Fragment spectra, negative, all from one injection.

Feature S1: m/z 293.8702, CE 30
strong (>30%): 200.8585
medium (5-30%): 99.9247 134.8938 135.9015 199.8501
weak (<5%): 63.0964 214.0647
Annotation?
Likely inorganic or metal-containing ion. Estimated probability 0.80. RT = 172 s

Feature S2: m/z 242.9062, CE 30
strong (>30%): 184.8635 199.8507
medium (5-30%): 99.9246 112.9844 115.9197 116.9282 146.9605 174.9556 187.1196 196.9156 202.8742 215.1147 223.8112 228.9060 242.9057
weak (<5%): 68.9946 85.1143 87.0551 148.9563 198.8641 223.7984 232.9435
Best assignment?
Likely inorganic or metal-containing ion. Estimated probability 0.80. The spectrum may be mixed. RT = 172 s

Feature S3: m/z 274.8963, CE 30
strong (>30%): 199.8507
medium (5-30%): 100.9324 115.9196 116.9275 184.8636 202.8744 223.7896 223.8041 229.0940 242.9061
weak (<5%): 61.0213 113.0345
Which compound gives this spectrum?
Likely inorganic or metal-containing ion. Estimated probability 0.80. RT = 173 s

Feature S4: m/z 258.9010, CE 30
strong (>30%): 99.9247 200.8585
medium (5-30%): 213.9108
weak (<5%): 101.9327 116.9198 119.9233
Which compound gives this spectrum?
Likely inorganic or metal-containing ion. Estimated probability 0.80. RT = 173 s

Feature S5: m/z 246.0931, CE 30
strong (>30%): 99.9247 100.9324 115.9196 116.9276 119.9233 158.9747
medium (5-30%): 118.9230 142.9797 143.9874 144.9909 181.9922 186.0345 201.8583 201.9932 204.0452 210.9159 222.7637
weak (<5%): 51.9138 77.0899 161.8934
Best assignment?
Likely iron adduct ion: FeC10H22O3-. Estimated probability 0.56. RT = 173 s

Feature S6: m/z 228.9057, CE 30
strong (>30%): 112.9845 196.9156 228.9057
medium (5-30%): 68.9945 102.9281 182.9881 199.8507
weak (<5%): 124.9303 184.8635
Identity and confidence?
Likely inorganic or metal-containing ion. Estimated probability 0.80. RT = 173 s

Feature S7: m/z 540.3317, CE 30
strong (>30%): 255.2331 [C16H31O2-]
weak (<5%): 73.0250 244.1786 309.0510 311.9420
Best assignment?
Tentative composition C32H46NO6-. Estimated probability 0.54. RT = 173 s

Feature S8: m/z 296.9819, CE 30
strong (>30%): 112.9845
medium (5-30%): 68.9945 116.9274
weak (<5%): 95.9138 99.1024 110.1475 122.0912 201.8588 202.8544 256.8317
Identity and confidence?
Likely inorganic or metal-containing ion. Estimated probability 0.80. RT = 173 s

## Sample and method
Instrument: Thermo Q Exactive HF-X Orbitrap
Preparation in this study: Plasma fractionated by FPLC (Superose 6); lipids extracted with MTBE/methanol/water with SPLASH internal standard; reversed-phase C30 LC-MS, Q Exactive HF-X, polarity switching, 200-1400 m/z.
Run type: pooled QC
Method: reversed phase C30, polarity switching
Sample metadata: material: Blood (plasma); sec fraction: QC Pool; sample source: Plasma VLDL Fraction
Project: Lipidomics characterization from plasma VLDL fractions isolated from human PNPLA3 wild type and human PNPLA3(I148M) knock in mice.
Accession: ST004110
